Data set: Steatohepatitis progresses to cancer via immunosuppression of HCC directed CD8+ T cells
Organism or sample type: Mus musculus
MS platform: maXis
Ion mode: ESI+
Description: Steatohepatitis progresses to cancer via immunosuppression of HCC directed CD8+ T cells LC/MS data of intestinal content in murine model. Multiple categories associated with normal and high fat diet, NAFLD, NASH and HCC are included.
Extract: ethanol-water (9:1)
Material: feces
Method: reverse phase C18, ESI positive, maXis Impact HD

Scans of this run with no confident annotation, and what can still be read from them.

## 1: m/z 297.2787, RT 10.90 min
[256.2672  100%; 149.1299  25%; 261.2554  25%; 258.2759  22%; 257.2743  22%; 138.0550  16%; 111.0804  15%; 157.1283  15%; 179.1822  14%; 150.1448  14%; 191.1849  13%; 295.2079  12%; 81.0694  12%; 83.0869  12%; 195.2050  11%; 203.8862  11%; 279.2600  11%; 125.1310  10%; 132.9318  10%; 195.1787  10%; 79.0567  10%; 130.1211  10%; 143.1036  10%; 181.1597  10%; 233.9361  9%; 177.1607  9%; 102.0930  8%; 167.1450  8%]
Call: Best ion formula, uncertain: C19H37O2+. Some main peaks are unassigned, so the spectrum may be mixed.

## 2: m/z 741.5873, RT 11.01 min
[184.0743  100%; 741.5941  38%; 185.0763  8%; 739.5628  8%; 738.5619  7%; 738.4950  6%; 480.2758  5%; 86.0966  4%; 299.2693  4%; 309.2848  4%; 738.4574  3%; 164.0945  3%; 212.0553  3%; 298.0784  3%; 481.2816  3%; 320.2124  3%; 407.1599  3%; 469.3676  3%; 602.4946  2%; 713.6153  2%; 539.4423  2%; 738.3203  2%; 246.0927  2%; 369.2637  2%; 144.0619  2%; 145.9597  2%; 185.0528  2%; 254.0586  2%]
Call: Best ion formula, uncertain: C42H82N2O6P+. Estimated probability 0.58.
Peaks: 184.0743 = C5H15NO4P+; 741.5941 = C42H82N2O6P+ precursor

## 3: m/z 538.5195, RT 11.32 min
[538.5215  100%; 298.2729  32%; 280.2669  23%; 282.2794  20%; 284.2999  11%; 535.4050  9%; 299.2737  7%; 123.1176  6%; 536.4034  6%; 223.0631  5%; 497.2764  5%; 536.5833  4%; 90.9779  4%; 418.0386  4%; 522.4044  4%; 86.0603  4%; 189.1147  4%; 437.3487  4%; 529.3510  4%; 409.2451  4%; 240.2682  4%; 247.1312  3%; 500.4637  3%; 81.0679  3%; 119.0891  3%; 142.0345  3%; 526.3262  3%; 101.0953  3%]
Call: Best ion formula, uncertain: C34H68NO3+.
